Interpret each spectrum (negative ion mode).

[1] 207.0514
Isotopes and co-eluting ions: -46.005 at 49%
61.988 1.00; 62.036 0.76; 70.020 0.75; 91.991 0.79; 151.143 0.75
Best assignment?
Ion formula probably C7H11O7-. This scan alone may not settle the call. Much of the strong signal is not assigned to this ion. Elutes at 1427 s. CE 53.

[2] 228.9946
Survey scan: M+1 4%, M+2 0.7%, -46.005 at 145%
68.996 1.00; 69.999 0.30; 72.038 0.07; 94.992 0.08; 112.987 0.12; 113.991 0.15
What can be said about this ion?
Ion formula probably C4H3F6O4-. This scan alone may not settle the call. Confidence 0.82. Elutes at 1411 s. CE 53.
Fragment ions: 68.996 CF3- (C3H3F3O4 lost)

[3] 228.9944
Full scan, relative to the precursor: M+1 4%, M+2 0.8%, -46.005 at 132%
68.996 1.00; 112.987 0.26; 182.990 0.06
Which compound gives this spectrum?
Ion formula probably C4H3F6O4-. Confidence 0.84. Elutes at 1443 s. CE 53.
Fragment ions: 68.996 CF3- (C3H3F3O4 lost); 182.990 C3HF6O2- (CH2O2 lost)

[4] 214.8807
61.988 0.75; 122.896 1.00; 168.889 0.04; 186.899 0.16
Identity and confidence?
Reads as inorganic or metal-containing ion. Confidence 0.80. Elutes at 1446 s. CE 53.

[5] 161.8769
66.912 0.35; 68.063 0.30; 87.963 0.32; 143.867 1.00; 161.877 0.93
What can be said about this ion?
Reads as inorganic or metal-containing ion. Confidence 0.65. Elutes at 1424 s. CE 53.

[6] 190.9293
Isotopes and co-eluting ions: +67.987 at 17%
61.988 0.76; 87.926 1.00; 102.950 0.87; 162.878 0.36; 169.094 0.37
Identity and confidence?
Reads as inorganic or metal-containing ion. Confidence 0.65. Elutes at 1418 s. CE 53.

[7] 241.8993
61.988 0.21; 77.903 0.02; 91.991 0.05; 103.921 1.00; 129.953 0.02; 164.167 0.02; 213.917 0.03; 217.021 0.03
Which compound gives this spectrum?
Reads as inorganic or metal-containing ion. Confidence 0.80. Elutes at 1434 s. CE 53.

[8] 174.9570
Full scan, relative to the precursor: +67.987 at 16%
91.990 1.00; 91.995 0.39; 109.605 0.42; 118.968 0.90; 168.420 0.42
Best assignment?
Reads as inorganic or metal-containing ion. This scan alone may not settle the call. Confidence 0.78. Elutes at 1424 s. CE 53.

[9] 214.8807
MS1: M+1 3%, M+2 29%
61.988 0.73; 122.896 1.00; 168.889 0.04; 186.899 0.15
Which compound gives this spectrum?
Reads as inorganic or metal-containing ion. Confidence 0.80. Elutes at 1424 s. CE 53.

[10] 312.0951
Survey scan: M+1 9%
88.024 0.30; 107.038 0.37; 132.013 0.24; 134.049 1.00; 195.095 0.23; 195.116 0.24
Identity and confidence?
Ion formula probably C11H14N5O6-. Confidence 0.66. Elutes at 1437 s. CE 53.
Fragment ions: 107.038 C6H5NO-•; 134.049 C7H6N2O-•
Chance of each structure for C10H13N5O4 [M+HCOO]-: Adenosine, Nc1ncnc2c1ncn2C1OC(CO)C(O)C1O: 0.30; other: 0.70

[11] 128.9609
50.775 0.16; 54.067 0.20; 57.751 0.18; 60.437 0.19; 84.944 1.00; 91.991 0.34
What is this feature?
Reads as inorganic or metal-containing ion. This scan alone may not settle the call. Confidence 0.78. The spectrum may be mixed. Elutes at 1402 s. CE 53.

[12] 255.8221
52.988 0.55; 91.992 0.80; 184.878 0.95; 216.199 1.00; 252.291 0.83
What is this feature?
Reads as inorganic or metal-containing ion. This scan alone may not settle the call. Confidence 0.78. Elutes at 1424 s. CE 53.

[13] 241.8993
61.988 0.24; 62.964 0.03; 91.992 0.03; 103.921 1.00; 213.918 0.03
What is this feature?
Reads as inorganic or metal-containing ion. Confidence 0.80. Elutes at 1408 s. CE 53.

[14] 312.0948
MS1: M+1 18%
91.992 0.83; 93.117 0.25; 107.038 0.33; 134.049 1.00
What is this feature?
[M+HCOO]- of C10H13N5O4; best candidate, uncertain: Adenosine, Nc1ncnc2c1ncn2C1OC(CO)C(O)C1O. Confidence 0.68. Elutes at 1412 s. CE 53.
Fragment ions: 107.038 C6H5NO-•; 134.049 C7H6N2O-•
Chance of each structure for C10H13N5O4 [M+HCOO]-: Adenosine, Nc1ncnc2c1ncn2C1OC(CO)C(O)C1O: 0.68; other: 0.32

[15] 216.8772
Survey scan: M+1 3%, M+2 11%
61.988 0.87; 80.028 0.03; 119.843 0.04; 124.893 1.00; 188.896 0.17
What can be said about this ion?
Reads as inorganic or metal-containing ion. Confidence 0.80. Elutes at 1414 s. CE 53.

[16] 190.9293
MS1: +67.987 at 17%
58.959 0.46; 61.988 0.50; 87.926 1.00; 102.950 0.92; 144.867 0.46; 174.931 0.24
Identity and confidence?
Reads as inorganic or metal-containing ion. Confidence 0.80. Elutes at 1443 s. CE 53.

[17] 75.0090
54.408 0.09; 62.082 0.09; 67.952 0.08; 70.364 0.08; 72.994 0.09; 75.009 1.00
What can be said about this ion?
Ion formula probably C2H3O3-. Elutes at 1421 s. CE 53.

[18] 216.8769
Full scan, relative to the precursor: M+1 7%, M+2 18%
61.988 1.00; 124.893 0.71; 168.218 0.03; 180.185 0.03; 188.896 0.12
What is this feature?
Reads as inorganic or metal-containing ion. Confidence 0.80. Elutes at 1440 s. CE 53.

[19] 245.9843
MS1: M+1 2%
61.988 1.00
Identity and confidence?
Ranked ion formulas (unconfirmed): C4H9NO7PS-, score 0.65. Elutes at 1430 s. CE 53.

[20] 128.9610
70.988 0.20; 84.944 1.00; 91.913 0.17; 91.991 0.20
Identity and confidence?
Reads as inorganic or metal-containing ion. Confidence 0.65. The spectrum may be mixed. Elutes at 1427 s. CE 53.

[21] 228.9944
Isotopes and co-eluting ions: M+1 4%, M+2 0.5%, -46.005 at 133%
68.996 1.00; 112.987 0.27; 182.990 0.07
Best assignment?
Ion formula probably C4H3F6O4-. Confidence 0.84. Elutes at 1420 s. CE 53.
Fragment ions: 68.996 CF3- (C3H3F3O4 lost); 182.990 C3HF6O2- (CH2O2 lost)

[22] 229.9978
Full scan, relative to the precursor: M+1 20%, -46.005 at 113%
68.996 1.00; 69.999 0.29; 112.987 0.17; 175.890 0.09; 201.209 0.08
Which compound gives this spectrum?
Ion formula probably C4H3F6O4-. The selected precursor is its M+1 isotope peak. Confidence 0.70. Elutes at 1437 s. CE 53.

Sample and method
Sample origin: Mus musculus
Instrument: Thermo Q Exactive Orbitrap
Time: 4 h after injection
Dose: 3 µg per mouse
Treatment: intracerebroventricular leptin
Material: duodenum intestinal content
Sample: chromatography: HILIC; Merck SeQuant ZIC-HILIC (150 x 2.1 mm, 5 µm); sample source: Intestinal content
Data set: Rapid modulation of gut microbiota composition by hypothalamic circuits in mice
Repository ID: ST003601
